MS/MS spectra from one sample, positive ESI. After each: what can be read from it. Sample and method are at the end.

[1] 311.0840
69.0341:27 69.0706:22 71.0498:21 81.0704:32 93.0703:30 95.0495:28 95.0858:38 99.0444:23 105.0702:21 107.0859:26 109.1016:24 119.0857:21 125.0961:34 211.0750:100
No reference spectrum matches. No formula scored well. Fragments with one fitting formula: 119.0857 C9H11+, 109.1016 C8H13+, 107.0859 C8H11+, 105.0702 C8H9+, 95.0858 C7H11+, 93.0703 C7H9+, 81.0704 C6H9+, 71.0498 C4H7O+, 69.0706 C5H9+, 69.0341 C4H5O+. Observed at 2.5 min.

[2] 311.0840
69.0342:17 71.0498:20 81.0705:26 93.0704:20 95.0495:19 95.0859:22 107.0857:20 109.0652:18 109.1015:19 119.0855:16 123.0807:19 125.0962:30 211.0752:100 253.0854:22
Ion formula probably C12H15N4O4S+. A better scan would help confirm this. Observed at 2.5 min.
Peak formulas, by exact mass: m/z 69.0342 C4H5O+; m/z 71.0498 C4H7O+; m/z 81.0705 C6H9+; m/z 93.0704 C7H9+; m/z 95.0495 C6H7O+; m/z 95.0859 C7H11+; m/z 107.0857 C8H11+; m/z 109.0652 C7H9O+; m/z 109.1015 C8H13+; m/z 119.0855 C9H11+; m/z 123.0807 C8H11O+; m/z 125.0962 C8H13O+

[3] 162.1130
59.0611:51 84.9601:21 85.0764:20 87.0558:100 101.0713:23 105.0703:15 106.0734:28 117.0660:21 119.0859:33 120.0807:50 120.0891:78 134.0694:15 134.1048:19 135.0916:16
Ion formula probably C7H16NO3+. Much of the strong signal is not assigned to this ion. Observed at 2.5 min.

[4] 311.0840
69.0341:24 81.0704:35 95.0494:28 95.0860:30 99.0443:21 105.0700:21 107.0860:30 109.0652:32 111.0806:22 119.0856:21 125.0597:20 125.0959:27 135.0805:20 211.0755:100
Ion formula probably C12H15N4O4S+. A better scan would help confirm this. Observed at 2.5 min.
Peak formulas, by exact mass: m/z 69.0341 C4H5O+; m/z 81.0704 C6H9+; m/z 95.0494 C6H7O+; m/z 95.0860 C7H11+; m/z 99.0443 C5H7O2+; m/z 105.0700 C8H9+; m/z 107.0860 C8H11+; m/z 109.0652 C7H9O+; m/z 111.0806 C7H11O+; m/z 119.0856 C9H11+; m/z 125.0597 C7H9O2+; m/z 125.0959 C8H13O+; m/z 135.0805 C9H11O+

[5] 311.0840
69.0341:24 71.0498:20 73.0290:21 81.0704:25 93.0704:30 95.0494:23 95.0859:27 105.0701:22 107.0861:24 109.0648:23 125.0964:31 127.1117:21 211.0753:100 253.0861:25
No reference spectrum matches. No formula scored well. Fragments with one fitting formula: 107.0861 C8H11+, 105.0701 C8H9+, 95.0859 C7H11+, 93.0704 C7H9+, 81.0704 C6H9+, 73.0290 C3H5O2+, 71.0498 C4H7O+, 69.0341 C4H5O+. Observed at 2.5 min.

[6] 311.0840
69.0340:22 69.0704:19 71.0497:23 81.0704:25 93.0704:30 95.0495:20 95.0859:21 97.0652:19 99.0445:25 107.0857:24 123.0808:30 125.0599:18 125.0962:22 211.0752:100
Ion formula probably C12H15N4O4S+. A better scan would help confirm this. Observed at 2.5 min.
Peak formulas, by exact mass: m/z 69.0340 C4H5O+; m/z 69.0704 C5H9+; m/z 71.0497 C4H7O+; m/z 81.0704 C6H9+; m/z 93.0704 C7H9+; m/z 95.0495 C6H7O+; m/z 95.0859 C7H11+; m/z 97.0652 C6H9O+; m/z 99.0445 C5H7O2+; m/z 107.0857 C8H11+; m/z 123.0808 C8H11O+; m/z 125.0599 C7H9O2+; m/z 125.0962 C8H13O+

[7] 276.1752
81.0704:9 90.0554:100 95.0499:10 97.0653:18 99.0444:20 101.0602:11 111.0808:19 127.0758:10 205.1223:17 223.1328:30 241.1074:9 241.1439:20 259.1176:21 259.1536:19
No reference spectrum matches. No formula scored well. Fragments with one fitting formula: 90.0554 C3H8NO2+, 81.0704 C6H9+. Observed at 2.5 min.

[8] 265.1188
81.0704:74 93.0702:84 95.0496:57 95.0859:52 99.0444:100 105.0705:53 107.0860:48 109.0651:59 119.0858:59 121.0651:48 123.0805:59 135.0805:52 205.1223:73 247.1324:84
[M+H]+ of C13H16N2O4, probably Phenylacetylglutamine, NC(=O)CCC(NC(=O)Cc1ccccc1)C(=O)O. A better scan would help confirm this. Observed at 2.5 min.
Peak formulas, by exact mass: m/z 81.0704 C6H9+; m/z 93.0702 C7H9+ (*Cc1ccccc1); m/z 95.0496 C6H7O+; m/z 95.0859 C7H11+; m/z 99.0444 C5H7O2+; m/z 105.0705 C8H9+; m/z 107.0860 C8H11+; m/z 109.0651 C7H9O+; m/z 119.0858 C9H11+; m/z 121.0651 C8H9O+ (*C(=O)Cc1ccccc1); m/z 123.0805 C8H11O+; m/z 135.0805 C9H11O+
Ranked candidates for C13H16N2O4 [M+H]+: Phenylacetylglutamine, NC(=O)CCC(NC(=O)Cc1ccccc1)C(=O)O, p=72%; NC(=O)CCC(NC(=O)C=CC1C=CC=C1)C(=O)O (in silico), p=3%; other, p=25%

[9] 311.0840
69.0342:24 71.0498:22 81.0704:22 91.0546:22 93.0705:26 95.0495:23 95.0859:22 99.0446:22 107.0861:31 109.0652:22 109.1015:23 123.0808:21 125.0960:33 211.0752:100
Ion formula probably C12H15N4O4S+. A better scan would help confirm this. Observed at 2.5 min.
Peak formulas, by exact mass: m/z 69.0342 C4H5O+; m/z 71.0498 C4H7O+; m/z 81.0704 C6H9+; m/z 91.0546 C7H7+; m/z 93.0705 C7H9+; m/z 95.0495 C6H7O+; m/z 95.0859 C7H11+; m/z 99.0446 C5H7O2+; m/z 107.0861 C8H11+; m/z 109.0652 C7H9O+; m/z 109.1015 C8H13+; m/z 123.0808 C8H11O+; m/z 125.0960 C8H13O+

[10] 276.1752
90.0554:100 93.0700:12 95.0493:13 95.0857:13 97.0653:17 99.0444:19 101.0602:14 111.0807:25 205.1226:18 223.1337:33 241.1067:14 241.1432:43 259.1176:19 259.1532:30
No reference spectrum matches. No formula scored well. Fragments with one fitting formula: 95.0857 C7H11+, 93.0700 C7H9+, 90.0554 C3H8NO2+. Observed at 2.5 min.

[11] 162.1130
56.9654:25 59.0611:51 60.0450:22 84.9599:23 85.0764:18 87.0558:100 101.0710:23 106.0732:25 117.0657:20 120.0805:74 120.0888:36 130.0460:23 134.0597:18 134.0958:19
Ion formula probably C7H16NO3+. Much of the strong signal is not assigned to this ion. Observed at 2.5 min.

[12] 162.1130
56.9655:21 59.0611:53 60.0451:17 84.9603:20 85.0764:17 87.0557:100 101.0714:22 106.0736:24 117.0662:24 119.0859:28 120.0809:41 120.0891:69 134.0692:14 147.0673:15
Ion formula probably C7H16NO3+. Much of the strong signal is not assigned to this ion. Observed at 2.5 min.

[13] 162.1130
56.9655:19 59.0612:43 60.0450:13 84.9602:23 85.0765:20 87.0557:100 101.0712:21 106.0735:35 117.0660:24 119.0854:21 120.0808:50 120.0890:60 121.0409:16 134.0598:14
Ion formula probably C7H16NO3+. Much of the strong signal is not assigned to this ion. Observed at 2.5 min.

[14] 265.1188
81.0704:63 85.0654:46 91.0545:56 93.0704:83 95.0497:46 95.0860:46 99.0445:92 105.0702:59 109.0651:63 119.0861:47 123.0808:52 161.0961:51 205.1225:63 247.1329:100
Composition C13H17N2O4+; not identified further. A better scan would help confirm this. Observed at 2.5 min.
Peak formulas, by exact mass: m/z 81.0704 C6H9+; m/z 85.0654 C5H9O+; m/z 91.0545 C7H7+; m/z 93.0704 C7H9+; m/z 95.0497 C6H7O+; m/z 95.0860 C7H11+; m/z 99.0445 C5H7O2+; m/z 105.0702 C8H9+; m/z 109.0651 C7H9O+; m/z 119.0861 C9H11+; m/z 123.0808 C8H11O+; m/z 161.0961 C11H13O+

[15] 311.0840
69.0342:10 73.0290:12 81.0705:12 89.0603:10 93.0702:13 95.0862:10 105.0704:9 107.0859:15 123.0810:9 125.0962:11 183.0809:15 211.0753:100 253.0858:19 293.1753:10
Reads as metal adduct ion. Observed at 2.5 min.

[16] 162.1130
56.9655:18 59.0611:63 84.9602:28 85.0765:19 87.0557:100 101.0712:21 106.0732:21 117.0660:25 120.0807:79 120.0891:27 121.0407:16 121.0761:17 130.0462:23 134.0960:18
Ion formula probably C7H16NO3+. Much of the strong signal is not assigned to this ion. Observed at 2.5 min.

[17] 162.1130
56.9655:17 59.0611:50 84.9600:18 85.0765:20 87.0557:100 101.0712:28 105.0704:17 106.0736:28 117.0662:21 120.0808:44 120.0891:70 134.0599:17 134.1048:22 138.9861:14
Ion formula probably C7H16NO3+. Much of the strong signal is not assigned to this ion. Observed at 2.5 min.

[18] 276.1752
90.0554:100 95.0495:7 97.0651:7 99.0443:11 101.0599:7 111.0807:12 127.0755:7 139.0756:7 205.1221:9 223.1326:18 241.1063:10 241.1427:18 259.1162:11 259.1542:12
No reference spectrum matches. No formula scored well. Fragments with one fitting formula: 90.0554 C3H8NO2+. Observed at 2.5 min.

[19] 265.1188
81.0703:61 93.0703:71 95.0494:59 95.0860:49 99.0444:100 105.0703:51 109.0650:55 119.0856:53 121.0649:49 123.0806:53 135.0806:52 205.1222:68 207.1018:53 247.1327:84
[M+H]+ of C13H16N2O4, probably Phenylacetylglutamine, NC(=O)CCC(NC(=O)Cc1ccccc1)C(=O)O. Likely class: Carboxylic acids and derivatives. A better scan would help confirm this. Observed at 2.5 min.
Peak formulas, by exact mass: m/z 81.0703 C6H9+; m/z 93.0703 C7H9+ (*Cc1ccccc1); m/z 95.0494 C6H7O+; m/z 95.0860 C7H11+; m/z 99.0444 C5H7O2+; m/z 105.0703 C8H9+; m/z 109.0650 C7H9O+; m/z 119.0856 C9H11+; m/z 121.0649 C8H9O+ (*C(=O)Cc1ccccc1); m/z 123.0806 C8H11O+; m/z 135.0806 C9H11O+; m/z 207.1018 C12H15O3+ loss of CH2N2O
Ranked candidates for C13H16N2O4 [M+H]+: Phenylacetylglutamine, NC(=O)CCC(NC(=O)Cc1ccccc1)C(=O)O, p=74%; NC(=O)CCC(NC(=O)C=CC1C=CC=C1)C(=O)O (in silico), p=3%; other, p=23%

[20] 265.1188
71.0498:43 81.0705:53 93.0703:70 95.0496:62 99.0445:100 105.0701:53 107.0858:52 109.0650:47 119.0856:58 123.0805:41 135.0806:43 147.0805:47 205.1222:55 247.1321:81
[M+H]+ of C13H16N2O4, probably Phenylacetylglutamine, NC(=O)CCC(NC(=O)Cc1ccccc1)C(=O)O. Likely class: Carboxylic acids and derivatives. A better scan would help confirm this. Observed at 2.5 min.
Peak formulas, by exact mass: m/z 71.0498 C4H7O+; m/z 81.0705 C6H9+; m/z 93.0703 C7H9+ (*Cc1ccccc1); m/z 95.0496 C6H7O+; m/z 99.0445 C5H7O2+; m/z 105.0701 C8H9+; m/z 107.0858 C8H11+; m/z 109.0650 C7H9O+; m/z 119.0856 C9H11+; m/z 123.0805 C8H11O+; m/z 135.0806 C9H11O+; m/z 147.0805 C10H11O+
Ranked candidates for C13H16N2O4 [M+H]+: Phenylacetylglutamine, NC(=O)CCC(NC(=O)Cc1ccccc1)C(=O)O, p=72%; other, p=28%

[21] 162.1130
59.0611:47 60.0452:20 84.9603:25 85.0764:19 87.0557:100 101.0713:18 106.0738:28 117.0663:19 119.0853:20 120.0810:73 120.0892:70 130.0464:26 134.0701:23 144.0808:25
Ion formula probably C7H16NO3+. Much of the strong signal is not assigned to this ion. Observed at 2.5 min.

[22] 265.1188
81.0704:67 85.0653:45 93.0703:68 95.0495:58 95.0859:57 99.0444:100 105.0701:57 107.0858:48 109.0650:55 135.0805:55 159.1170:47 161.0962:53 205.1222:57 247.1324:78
[M+H]+ of C13H16N2O4, probably Phenylacetylglutamine, NC(=O)CCC(NC(=O)Cc1ccccc1)C(=O)O. Likely class: Carboxylic acids and derivatives. A better scan would help confirm this. Observed at 2.5 min.
Peak formulas, by exact mass: m/z 81.0704 C6H9+; m/z 85.0653 C5H9O+; m/z 93.0703 C7H9+ (*Cc1ccccc1); m/z 95.0495 C6H7O+; m/z 95.0859 C7H11+; m/z 99.0444 C5H7O2+; m/z 105.0701 C8H9+; m/z 107.0858 C8H11+; m/z 109.0650 C7H9O+; m/z 135.0805 C9H11O+; m/z 159.1170 C12H15+; m/z 161.0962 C11H13O+
Ranked candidates for C13H16N2O4 [M+H]+: Phenylacetylglutamine, NC(=O)CCC(NC(=O)Cc1ccccc1)C(=O)O, p=74%; other, p=26%

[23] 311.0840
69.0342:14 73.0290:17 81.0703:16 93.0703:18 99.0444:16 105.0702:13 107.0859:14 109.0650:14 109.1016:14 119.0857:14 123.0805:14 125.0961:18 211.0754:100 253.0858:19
Reads as metal adduct ion. Observed at 2.5 min.

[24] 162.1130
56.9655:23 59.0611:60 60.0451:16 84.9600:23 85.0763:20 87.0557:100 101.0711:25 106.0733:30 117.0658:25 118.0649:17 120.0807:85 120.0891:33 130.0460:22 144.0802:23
Ion formula probably C7H16NO3+. Much of the strong signal is not assigned to this ion. Observed at 2.5 min.

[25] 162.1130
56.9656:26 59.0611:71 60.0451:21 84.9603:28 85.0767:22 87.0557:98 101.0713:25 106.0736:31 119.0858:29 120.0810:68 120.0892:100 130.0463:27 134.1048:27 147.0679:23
Ion formula probably C7H16NO3+. Much of the strong signal is not assigned to this ion. Observed at 2.5 min.

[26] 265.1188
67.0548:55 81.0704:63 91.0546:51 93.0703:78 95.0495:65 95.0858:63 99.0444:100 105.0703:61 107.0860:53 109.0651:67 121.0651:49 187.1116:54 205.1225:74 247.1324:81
[M+H]+ of C13H16N2O4, probably Phenylacetylglutamine, NC(=O)CCC(NC(=O)Cc1ccccc1)C(=O)O. Likely class: Carboxylic acids and derivatives. A better scan would help confirm this. Observed at 2.5 min.
Peak formulas, by exact mass: m/z 67.0548 C5H7+; m/z 81.0704 C6H9+; m/z 91.0546 C7H7+ benzyl/tropylium; m/z 93.0703 C7H9+ (*Cc1ccccc1); m/z 95.0495 C6H7O+; m/z 95.0858 C7H11+; m/z 99.0444 C5H7O2+; m/z 105.0703 C8H9+; m/z 107.0860 C8H11+; m/z 109.0651 C7H9O+; m/z 121.0651 C8H9O+ (*C(=O)Cc1ccccc1)
Ranked candidates for C13H16N2O4 [M+H]+: Phenylacetylglutamine, NC(=O)CCC(NC(=O)Cc1ccccc1)C(=O)O, p=73%; other, p=27%

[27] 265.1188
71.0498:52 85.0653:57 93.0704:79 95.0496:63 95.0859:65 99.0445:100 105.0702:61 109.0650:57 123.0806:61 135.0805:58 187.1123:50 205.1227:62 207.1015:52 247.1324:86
[M+H]+ of C13H16N2O4, probably Phenylacetylglutamine, NC(=O)CCC(NC(=O)Cc1ccccc1)C(=O)O. A better scan would help confirm this. Observed at 2.5 min.
Peak formulas, by exact mass: m/z 71.0498 C4H7O+; m/z 85.0653 C5H9O+; m/z 93.0704 C7H9+ (*Cc1ccccc1); m/z 95.0496 C6H7O+; m/z 95.0859 C7H11+; m/z 99.0445 C5H7O2+; m/z 105.0702 C8H9+; m/z 109.0650 C7H9O+; m/z 123.0806 C8H11O+; m/z 135.0805 C9H11O+; m/z 207.1015 C12H15O3+ loss of CH2N2O
Ranked candidates for C13H16N2O4 [M+H]+: Phenylacetylglutamine, NC(=O)CCC(NC(=O)Cc1ccccc1)C(=O)O, p=74%; other, p=26%

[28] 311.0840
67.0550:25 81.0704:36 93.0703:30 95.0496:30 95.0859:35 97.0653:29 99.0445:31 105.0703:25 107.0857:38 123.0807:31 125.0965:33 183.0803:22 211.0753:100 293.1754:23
Ion formula probably C12H15N4O4S+. A better scan would help confirm this. Observed at 2.5 min.
Peak formulas, by exact mass: m/z 67.0550 C5H7+; m/z 81.0704 C6H9+; m/z 93.0703 C7H9+; m/z 95.0496 C6H7O+; m/z 95.0859 C7H11+; m/z 97.0653 C6H9O+; m/z 99.0445 C5H7O2+; m/z 105.0703 C8H9+; m/z 107.0857 C8H11+; m/z 123.0807 C8H11O+; m/z 125.0965 C8H13O+; m/z 183.0803 C11H9N3+•

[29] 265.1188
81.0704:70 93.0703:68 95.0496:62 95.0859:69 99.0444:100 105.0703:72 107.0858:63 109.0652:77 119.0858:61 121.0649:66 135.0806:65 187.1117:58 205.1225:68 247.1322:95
[M+H]+ of C13H16N2O4, probably Phenylacetylglutamine, NC(=O)CCC(NC(=O)Cc1ccccc1)C(=O)O. Likely class: Carboxylic acids and derivatives. A better scan would help confirm this. Observed at 2.5 min.
Peak formulas, by exact mass: m/z 81.0704 C6H9+; m/z 93.0703 C7H9+ (*Cc1ccccc1); m/z 95.0496 C6H7O+; m/z 95.0859 C7H11+; m/z 99.0444 C5H7O2+; m/z 105.0703 C8H9+; m/z 107.0858 C8H11+; m/z 109.0652 C7H9O+; m/z 119.0858 C9H11+; m/z 121.0649 C8H9O+ (*C(=O)Cc1ccccc1); m/z 135.0806 C9H11O+
Ranked candidates for C13H16N2O4 [M+H]+: Phenylacetylglutamine, NC(=O)CCC(NC(=O)Cc1ccccc1)C(=O)O, p=74%; other, p=26%

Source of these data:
Source given for the study: chemicals
Acquired on: Q Exactive Plus
Sample metadata: setting: Floor surface; dose: 0.1 uM; time: 45 min; material: phenylacetyl L-glutamine
Data set: Swabbing Project Massive Documents data
